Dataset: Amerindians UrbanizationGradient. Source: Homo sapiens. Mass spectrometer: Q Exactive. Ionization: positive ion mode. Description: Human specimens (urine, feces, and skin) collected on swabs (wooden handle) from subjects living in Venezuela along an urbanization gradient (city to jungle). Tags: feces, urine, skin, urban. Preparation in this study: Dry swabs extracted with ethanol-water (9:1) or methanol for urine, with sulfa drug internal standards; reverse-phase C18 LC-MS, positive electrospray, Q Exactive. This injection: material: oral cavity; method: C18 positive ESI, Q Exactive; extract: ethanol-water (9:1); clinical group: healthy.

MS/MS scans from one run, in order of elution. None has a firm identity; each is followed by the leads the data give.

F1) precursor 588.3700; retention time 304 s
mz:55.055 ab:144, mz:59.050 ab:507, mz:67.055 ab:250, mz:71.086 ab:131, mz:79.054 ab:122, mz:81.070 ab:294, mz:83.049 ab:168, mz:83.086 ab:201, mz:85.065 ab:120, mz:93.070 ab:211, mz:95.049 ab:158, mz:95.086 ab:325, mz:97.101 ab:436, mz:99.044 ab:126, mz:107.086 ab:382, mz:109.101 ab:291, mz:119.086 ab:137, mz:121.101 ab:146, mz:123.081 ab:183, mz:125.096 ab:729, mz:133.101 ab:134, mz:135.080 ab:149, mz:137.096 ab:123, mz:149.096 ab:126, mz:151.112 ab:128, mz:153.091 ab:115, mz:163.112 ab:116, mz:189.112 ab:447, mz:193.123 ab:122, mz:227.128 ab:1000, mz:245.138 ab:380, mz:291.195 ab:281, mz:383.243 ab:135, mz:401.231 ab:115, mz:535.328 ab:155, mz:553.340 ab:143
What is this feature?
Ion C30H54NO10+, likely [M+NH4]+ of C30H50O10; structure open.
Fragment ions: 55.055 C4H7+ | 59.050 C3H7O+ | 67.055 C5H7+ | 71.086 C5H11+ | 79.054 C6H7+ | 81.070 C6H9+ | 83.049 C5H7O+ | 83.086 C6H11+ | 85.065 C5H9O+ | 93.070 C7H9+ | 95.049 C6H7O+ | 95.086 C7H11+ | 97.101 C7H13+ | 99.044 C5H7O2+ | 107.086 C8H11+ | 109.101 C8H13+ | 119.086 C9H11+ | 135.080 C9H11O+ | 137.096 C9H13O+ | 149.096 C10H13O+ | 151.112 C10H15O+ | 153.091 C9H13O2+ | 163.112 C11H15O+ | 189.112 C9H17O4+ | 193.123 C12H17O2+ | 227.128 C12H19O4+ | 245.138 C12H21O5+ | 291.195 C18H27O3+ | 383.243 C21H35O6+ | 535.328 C30H47O8+ | 553.340 C30H49O9+

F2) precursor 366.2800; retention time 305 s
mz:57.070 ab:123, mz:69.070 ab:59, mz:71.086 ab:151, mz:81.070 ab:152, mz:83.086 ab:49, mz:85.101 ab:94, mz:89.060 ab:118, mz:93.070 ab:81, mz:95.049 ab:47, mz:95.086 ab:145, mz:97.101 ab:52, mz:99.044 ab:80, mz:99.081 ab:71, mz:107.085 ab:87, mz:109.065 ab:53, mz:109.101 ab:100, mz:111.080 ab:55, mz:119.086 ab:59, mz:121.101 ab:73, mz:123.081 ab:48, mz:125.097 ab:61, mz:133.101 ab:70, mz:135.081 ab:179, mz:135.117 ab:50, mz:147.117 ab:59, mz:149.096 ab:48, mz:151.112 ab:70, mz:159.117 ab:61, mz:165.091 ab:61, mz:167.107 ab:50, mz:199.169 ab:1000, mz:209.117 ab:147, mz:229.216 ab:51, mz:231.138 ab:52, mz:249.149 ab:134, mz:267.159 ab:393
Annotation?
By mass alone: 159.117 C12H15+, 151.112 C10H15O+, 147.117 C11H15+, 135.117 C10H15+, 135.081 C9H11O+, 119.086 C9H11+, 109.101 C8H13+, 109.065 C7H9O+, 107.085 C8H11+, 99.081 C6H11O+, 99.044 C5H7O2+, 97.101 C7H13+, 95.086 C7H11+, 93.070 C7H9+, 89.060 C4H9O2+, 85.101 C6H13+, 81.070 C6H9+, 71.086 C5H11+, 69.070 C5H9+, 57.070 C4H9+.

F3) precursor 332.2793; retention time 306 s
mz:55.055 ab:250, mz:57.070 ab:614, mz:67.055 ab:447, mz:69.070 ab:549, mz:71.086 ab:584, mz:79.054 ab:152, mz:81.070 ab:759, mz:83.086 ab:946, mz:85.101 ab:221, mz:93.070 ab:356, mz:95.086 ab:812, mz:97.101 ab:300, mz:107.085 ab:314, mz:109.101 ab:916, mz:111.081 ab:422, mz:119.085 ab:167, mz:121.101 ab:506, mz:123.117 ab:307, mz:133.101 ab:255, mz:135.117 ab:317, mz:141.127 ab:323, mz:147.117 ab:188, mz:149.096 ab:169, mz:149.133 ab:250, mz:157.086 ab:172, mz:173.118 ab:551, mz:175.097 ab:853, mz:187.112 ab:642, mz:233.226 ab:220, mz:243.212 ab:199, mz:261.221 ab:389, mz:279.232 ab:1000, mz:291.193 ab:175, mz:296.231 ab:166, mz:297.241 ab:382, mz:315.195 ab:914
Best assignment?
Ion C18H38NO4+, likely [M+NH4]+ of C18H34O4; structure open.
Fragment ions: 55.055 C4H7+ | 57.070 C4H9+ | 67.055 C5H7+ | 69.070 C5H9+ | 71.086 C5H11+ | 79.054 C6H7+ | 81.070 C6H9+ | 83.086 C6H11+ | 85.101 C6H13+ | 93.070 C7H9+ | 95.086 C7H11+ | 97.101 C7H13+ | 107.085 C8H11+ | 109.101 C8H13+ | 111.081 C7H11O+ | 119.085 C9H11+ | 123.117 C9H15+ | 135.117 C10H15+ | 141.127 C9H17O+ | 147.117 C11H15+ | 149.096 C10H13O+ | 149.133 C11H17+ | 157.086 C8H13O3+ | 173.118 C9H17O3+ | 175.097 C8H15O4+ | 233.226 C17H29+ | 243.212 C18H27+ | 261.221 C18H29O+ | 279.232 C18H31O2+ | 297.241 C18H33O3+

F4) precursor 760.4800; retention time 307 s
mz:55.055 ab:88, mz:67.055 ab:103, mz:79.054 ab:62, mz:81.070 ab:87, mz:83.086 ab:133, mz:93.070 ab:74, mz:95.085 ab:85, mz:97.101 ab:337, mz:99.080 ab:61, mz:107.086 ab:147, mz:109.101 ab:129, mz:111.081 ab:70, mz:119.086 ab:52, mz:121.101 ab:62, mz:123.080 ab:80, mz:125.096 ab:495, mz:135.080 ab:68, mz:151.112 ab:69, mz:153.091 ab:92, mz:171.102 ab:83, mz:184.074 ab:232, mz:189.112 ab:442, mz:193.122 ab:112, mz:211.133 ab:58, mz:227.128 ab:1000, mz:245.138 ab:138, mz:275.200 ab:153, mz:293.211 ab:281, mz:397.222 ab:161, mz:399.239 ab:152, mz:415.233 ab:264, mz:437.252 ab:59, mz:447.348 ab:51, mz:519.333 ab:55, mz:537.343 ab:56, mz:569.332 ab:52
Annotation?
Ion C39H70NO13+, likely [M+NH4]+ of C39H66O13; structure open. This scan alone may not settle the call.
Fragment ions: 55.055 C4H7+ | 67.055 C5H7+ | 79.054 C6H7+ | 81.070 C6H9+ | 83.086 C6H11+ | 93.070 C7H9+ | 95.085 C7H11+ | 97.101 C7H13+ | 99.080 C6H11O+ | 107.086 C8H11+ | 109.101 C8H13+ | 111.081 C7H11O+ | 119.086 C9H11+ | 135.080 C9H11O+ | 151.112 C10H15O+ | 153.091 C9H13O2+ | 171.102 C9H15O3+ | 184.074 C9H12O4+• | 189.112 C9H17O4+ | 193.122 C12H17O2+ | 211.133 C12H19O3+ | 227.128 C12H19O4+ | 245.138 C12H21O5+ | 275.200 C18H27O2+ | 293.211 C18H29O3+ | 397.222 C21H33O7+ | 399.239 C21H35O7+ | 415.233 C21H35O8+ | 437.252 C24H37O7+ | 447.348 C28H47O4+ | 537.343 C30H49O8+ | 569.332 C30H49O10+

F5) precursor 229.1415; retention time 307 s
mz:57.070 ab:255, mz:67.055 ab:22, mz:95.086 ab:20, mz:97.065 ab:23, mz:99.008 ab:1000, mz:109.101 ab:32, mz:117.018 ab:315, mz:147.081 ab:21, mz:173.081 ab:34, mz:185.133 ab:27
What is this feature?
Ion C12H21O4+, likely [M+H]+ of C12H20O4; structure open. Likely class: Fatty Acyls.
Fragment ions: 57.070 C4H9+ | 99.008 C4H3O3+ | 117.018 C4H5O4+
Possible structures for C12H20O4 [M+H]+ (probability): Dibutyl maleate, CCCCOC(=O)C=CC(=O)OCCCC: 0.23 | 1-O-butyl 4-O-tert-butyl (E)-but-2-enedioate, CCCCOC(=O)C=CC(=O)OC(C)(C)C: 0.11 | something else: 0.66

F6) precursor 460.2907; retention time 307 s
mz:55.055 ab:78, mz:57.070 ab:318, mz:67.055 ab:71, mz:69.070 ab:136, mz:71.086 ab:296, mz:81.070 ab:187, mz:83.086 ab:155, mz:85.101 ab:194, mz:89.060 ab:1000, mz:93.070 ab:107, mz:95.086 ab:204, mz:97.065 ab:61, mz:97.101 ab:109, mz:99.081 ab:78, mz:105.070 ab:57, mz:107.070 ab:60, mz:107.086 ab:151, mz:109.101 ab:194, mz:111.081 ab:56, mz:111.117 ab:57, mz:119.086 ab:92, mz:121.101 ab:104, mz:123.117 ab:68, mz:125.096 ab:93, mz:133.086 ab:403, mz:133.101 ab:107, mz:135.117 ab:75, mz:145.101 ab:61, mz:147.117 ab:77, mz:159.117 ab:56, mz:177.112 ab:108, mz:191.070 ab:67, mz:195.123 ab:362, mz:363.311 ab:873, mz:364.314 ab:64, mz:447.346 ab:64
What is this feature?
[M+NH4]+ of C20H42O8S; a weak lead is CCCCCCCCCCCCOCCOCCOCCOCCOS(=O)(=O)O or something close to it. Likely class: Organic sulfuric acids and derivatives.
Fragment ions: 55.055 C4H7+ | 57.070 C4H9+ | 67.055 C5H7+ | 69.070 C5H9+ | 71.086 C5H11+ | 81.070 C6H9+ | 83.086 C6H11+ | 85.101 C6H13+ | 89.060 C4H9O2+ | 93.070 C7H9+ | 95.086 C7H11+ | 97.065 C6H9O+ | 97.101 C7H13+ | 99.081 C6H11O+ | 105.070 C8H9+ | 107.070 C4H11O3+ | 107.086 C8H11+ | 109.101 C8H13+ | 111.081 C7H11O+ | 111.117 C8H15+ | 119.086 C9H11+ | 123.117 C9H15+ | 135.117 C10H15+ | 145.101 C11H13+ | 147.117 C11H15+ | 159.117 C12H15+ | 177.112 C8H17O4+ | 191.070 C11H11O3+ | 195.123 C8H19O5+ | 363.311 C20H43O5+
Possible structures for C20H42O8S [M+NH4]+ (probability): CCCCCCCCCCCCOCCOCCOCCOCCOS(=O)(=O)O: 0.52 | something else: 0.48

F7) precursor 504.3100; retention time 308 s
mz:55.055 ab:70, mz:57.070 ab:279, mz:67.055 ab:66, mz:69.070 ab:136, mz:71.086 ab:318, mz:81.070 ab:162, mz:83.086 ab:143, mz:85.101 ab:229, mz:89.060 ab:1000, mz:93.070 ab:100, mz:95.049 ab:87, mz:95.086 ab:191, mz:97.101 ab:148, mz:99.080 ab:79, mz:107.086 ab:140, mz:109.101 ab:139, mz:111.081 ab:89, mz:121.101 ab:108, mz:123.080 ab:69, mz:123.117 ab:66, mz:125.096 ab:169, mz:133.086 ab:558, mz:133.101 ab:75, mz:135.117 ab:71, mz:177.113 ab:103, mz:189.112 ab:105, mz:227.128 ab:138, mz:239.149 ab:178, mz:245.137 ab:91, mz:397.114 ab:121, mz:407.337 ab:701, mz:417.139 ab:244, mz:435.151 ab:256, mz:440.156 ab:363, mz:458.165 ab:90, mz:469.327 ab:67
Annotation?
By mass alone: 135.117 C10H15+, 123.117 C9H15+, 111.081 C7H11O+, 109.101 C8H13+, 107.086 C8H11+, 97.101 C7H13+, 95.086 C7H11+, 95.049 C6H7O+, 93.070 C7H9+, 89.060 C4H9O2+, 85.101 C6H13+, 83.086 C6H11+, 81.070 C6H9+, 71.086 C5H11+, 69.070 C5H9+, 67.055 C5H7+, 57.070 C4H9+, 55.055 C4H7+. Possible markers: 89.060 (polyethylene glycol unit).

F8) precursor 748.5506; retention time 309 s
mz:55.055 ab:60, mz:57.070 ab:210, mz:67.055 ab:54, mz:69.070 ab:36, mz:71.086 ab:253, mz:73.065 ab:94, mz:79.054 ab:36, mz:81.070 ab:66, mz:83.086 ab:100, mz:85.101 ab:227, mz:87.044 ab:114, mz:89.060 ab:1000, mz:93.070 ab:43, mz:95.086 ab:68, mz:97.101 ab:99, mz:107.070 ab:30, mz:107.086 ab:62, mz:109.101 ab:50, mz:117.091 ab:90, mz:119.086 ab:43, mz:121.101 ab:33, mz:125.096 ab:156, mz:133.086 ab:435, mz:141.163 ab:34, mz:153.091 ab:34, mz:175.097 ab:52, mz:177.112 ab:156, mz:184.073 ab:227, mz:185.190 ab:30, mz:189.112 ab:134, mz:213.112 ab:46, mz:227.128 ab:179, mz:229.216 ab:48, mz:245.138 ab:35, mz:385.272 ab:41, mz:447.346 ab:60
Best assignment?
By mass alone: 107.086 C8H11+, 97.101 C7H13+, 95.086 C7H11+, 89.060 C4H9O2+, 87.044 C4H7O2+, 85.101 C6H13+, 83.086 C6H11+, 81.070 C6H9+, 73.065 C4H9O+, 71.086 C5H11+, 67.055 C5H7+, 57.070 C4H9+, 55.055 C4H7+. Possible markers: 89.060 (polyethylene glycol unit). Candidate ion formulas, none certain: C40H79NO9P+, score 0.42.

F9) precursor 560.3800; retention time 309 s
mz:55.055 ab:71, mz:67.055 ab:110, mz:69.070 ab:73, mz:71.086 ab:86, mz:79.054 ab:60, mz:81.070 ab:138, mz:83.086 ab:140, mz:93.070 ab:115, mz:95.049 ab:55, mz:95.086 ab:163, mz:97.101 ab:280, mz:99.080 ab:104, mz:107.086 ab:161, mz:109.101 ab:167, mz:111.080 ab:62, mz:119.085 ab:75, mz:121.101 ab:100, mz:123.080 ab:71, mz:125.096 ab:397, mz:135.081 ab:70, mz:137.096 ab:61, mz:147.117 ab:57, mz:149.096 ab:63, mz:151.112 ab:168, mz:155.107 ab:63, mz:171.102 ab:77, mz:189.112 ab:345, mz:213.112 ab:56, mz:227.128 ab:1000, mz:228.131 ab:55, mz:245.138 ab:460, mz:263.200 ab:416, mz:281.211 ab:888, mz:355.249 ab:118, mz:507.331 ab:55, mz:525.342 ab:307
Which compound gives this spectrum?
Mass differences fit H2O + NH3 to 525.342. Candidate ion formulas, none certain: C29H54NO9+, score 0.76. Assuming C29H54NO9+: fragment formulas: 525.342 C29H49O8+, 507.331 C29H47O7+, 355.249 C20H35O5+, 281.211 C17H29O3+, 263.200 C17H27O2+, 245.138 C12H21O5+, 227.128 C12H19O4+, 213.112 C11H17O4+, 189.112 C9H17O4+, 171.102 C9H15O3+, 155.107 C9H15O2+, 151.112 C10H15O+, 149.096 C10H13O+, 147.117 C11H15+, 137.096 C9H13O+, 135.081 C9H11O+, 119.085 C9H11+, 111.080 C7H11O+, 109.101 C8H13+, 107.086 C8H11+, 99.080 C6H11O+, 97.101 C7H13+, 95.086 C7H11+, 95.049 C6H7O+, 93.070 C7H9+, 83.086 C6H11+, 81.070 C6H9+, 79.054 C6H7+, 71.086 C5H11+, 69.070 C5H9+, 67.055 C5H7+, 55.055 C4H7+.

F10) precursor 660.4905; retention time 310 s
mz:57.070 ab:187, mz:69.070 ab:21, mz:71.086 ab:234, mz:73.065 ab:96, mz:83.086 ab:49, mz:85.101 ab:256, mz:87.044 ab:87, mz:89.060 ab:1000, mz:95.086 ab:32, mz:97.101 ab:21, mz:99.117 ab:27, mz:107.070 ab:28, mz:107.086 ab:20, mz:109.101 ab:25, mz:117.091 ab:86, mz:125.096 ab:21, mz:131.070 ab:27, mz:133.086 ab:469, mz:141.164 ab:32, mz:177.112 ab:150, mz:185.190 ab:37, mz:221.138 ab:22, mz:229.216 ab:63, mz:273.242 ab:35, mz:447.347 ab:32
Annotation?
[M+NH4]+ of C32H66O12; a weak lead is CCCCCCCCCCOCCOCCOCCOCCOCCOCCOCCOCCOCCOCCOCCO or something close to it. Likely class: Organooxygen compounds.
Fragment ions: 57.070 C4H9+ | 71.086 C5H11+ | 73.065 C4H9O+ | 83.086 C6H11+ | 85.101 C6H13+ | 87.044 C4H7O2+ | 89.060 C4H9O2+ | 117.091 C6H13O2+ | 177.112 C8H17O4+ | 229.216 C14H29O2+
Possible structures for C32H66O12 [M+NH4]+ (probability): CCCCCCCCCCOCCOCCOCCOCCOCCOCCOCCOCCOCCOCCOCCO: 0.60 | something else: 0.40

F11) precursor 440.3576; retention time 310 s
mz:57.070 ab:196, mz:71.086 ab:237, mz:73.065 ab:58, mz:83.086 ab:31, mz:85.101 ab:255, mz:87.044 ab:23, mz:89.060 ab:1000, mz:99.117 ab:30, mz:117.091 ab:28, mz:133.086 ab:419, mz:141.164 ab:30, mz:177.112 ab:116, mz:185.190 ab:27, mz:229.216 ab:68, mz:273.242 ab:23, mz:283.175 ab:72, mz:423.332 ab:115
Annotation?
[M+NH4]+ of C22H46O7; a weak lead is CCCCCCCCCCOCCOCCOCCOCCOCCOCCO or something close to it. Likely class: Organooxygen compounds.
Fragment ions: 57.070 C4H9+ | 71.086 C5H11+ | 73.065 C4H9O+ | 85.101 C6H13+ | 89.060 C4H9O2+ | 177.112 C8H17O4+ | 229.216 C14H29O2+ | 283.175 C12H27O7+ | 423.332 C22H47O7+
Possible structures for C22H46O7 [M+NH4]+ (probability): CCCCCCCCCCOCCOCCOCCOCCOCCOCCO: 0.64 | CC(C)CCCCCCCOCCOCCOCCOCCOCCOCCO: 0.06 | something else: 0.30

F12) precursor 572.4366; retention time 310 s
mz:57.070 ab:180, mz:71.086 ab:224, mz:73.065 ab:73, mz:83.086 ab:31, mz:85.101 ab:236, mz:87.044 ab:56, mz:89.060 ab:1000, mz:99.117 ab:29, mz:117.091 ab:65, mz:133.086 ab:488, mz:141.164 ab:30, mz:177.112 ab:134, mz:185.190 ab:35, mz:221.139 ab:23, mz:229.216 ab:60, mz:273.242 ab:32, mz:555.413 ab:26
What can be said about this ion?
[M+NH4]+ of C28H58O10; a weak lead is CCCCCCCCCCOCCOCCOCCOCCOCCOCCOCCOCCOCCO or something close to it. Likely class: Organooxygen compounds.
Fragment ions: 57.070 C4H9+ | 71.086 C5H11+ | 73.065 C4H9O+ | 85.101 C6H13+ | 87.044 C4H7O2+ | 89.060 C4H9O2+ | 117.091 C6H13O2+ | 177.112 C8H17O4+ | 229.216 C14H29O2+
Possible structures for C28H58O10 [M+NH4]+ (probability): CCCCCCCCCCOCCOCCOCCOCCOCCOCCOCCOCCOCCO: 0.54 | CC(C)CCCCCCCOCCOCCOCCOCCOCCOCCOCCOCCOCCO: 0.04 | something else: 0.42

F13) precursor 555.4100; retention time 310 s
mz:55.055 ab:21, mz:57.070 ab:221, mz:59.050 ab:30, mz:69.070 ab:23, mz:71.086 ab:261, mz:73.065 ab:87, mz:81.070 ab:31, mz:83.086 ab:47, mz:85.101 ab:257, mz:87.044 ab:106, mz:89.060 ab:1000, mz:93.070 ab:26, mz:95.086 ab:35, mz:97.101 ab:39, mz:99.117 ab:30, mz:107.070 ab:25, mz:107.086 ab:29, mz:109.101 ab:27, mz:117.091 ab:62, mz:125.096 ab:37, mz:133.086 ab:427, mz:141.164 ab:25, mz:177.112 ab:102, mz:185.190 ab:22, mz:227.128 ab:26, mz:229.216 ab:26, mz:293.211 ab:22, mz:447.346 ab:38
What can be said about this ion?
[M+H]+ of C28H58O10; a weak lead is CCCCCCCCCCOCCOCCOCCOCCOCCOCCOCCOCCOCCO or something close to it. Likely class: Organooxygen compounds.
Fragment ions: 57.070 C4H9+ | 71.086 C5H11+ | 73.065 C4H9O+ | 83.086 C6H11+ | 85.101 C6H13+ | 87.044 C4H7O2+ | 89.060 C4H9O2+ | 117.091 C6H13O2+ | 177.112 C8H17O4+
Possible structures for C28H58O10 [M+H]+ (probability): CCCCCCCCCCOCCOCCOCCOCCOCCOCCOCCOCCOCCO: 0.51 | CC(C)CCCCCCCOCCOCCOCCOCCOCCOCCOCCOCCOCCO: 0.06 | something else: 0.43

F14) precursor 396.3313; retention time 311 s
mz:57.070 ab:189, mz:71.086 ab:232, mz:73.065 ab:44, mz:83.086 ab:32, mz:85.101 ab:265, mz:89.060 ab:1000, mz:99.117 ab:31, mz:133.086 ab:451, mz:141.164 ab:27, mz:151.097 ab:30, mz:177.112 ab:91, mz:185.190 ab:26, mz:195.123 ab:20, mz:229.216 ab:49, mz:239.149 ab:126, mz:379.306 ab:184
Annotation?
[M+NH4]+ of C20H42O6; a weak lead is 2-[2-[2-[2-(2-decoxyethoxy)ethoxy]ethoxy]ethoxy]ethanol, CCCCCCCCCCOCCOCCOCCOCCOCCO or something close to it. Likely class: Organooxygen compounds.
Fragment ions: 57.070 C4H9+ | 71.086 C5H11+ | 73.065 C4H9O+ | 85.101 C6H13+ | 89.060 C4H9O2+ | 177.112 C8H17O4+ | 239.149 C10H23O6+ | 379.306 C20H43O6+
Possible structures for C20H42O6 [M+NH4]+ (probability): 2-[2-[2-[2-(2-decoxyethoxy)ethoxy]ethoxy]ethoxy]ethanol, CCCCCCCCCCOCCOCCOCCOCCOCCO: 0.53 | CCCCC(C)CCCCOCCOCCOCCOCCOCCO: 0.06 | CCCCCCC(C)CCOCCOCCOCCOCCOCCO: 0.05 | CC(C)CCCCCCCOCCOCCOCCOCCOCCO: 0.04 | CCCCCC(C)CCCOCCOCCOCCOCCOCCO: 0.04 | something else: 0.28

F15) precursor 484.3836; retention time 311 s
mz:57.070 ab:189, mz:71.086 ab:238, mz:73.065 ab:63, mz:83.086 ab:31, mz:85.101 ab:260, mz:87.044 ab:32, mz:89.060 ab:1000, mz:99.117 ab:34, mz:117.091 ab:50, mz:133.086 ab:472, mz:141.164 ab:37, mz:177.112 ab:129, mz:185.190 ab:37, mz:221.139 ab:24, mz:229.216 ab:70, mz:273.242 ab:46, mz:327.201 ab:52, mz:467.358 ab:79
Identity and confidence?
[M+NH4]+ of C24H50O8; a weak lead is CCCCCCCCCCOCCOCCOCCOCCOCCOCCOCCO or something close to it. Likely class: Organooxygen compounds.
Fragment ions: 57.070 C4H9+ | 71.086 C5H11+ | 73.065 C4H9O+ | 85.101 C6H13+ | 89.060 C4H9O2+ | 117.091 C6H13O2+ | 177.112 C8H17O4+ | 229.216 C14H29O2+ | 327.201 C14H31O8+ | 467.358 C24H51O8+
Possible structures for C24H50O8 [M+NH4]+ (probability): CCCCCCCCCCOCCOCCOCCOCCOCCOCCOCCO: 0.68 | something else: 0.32
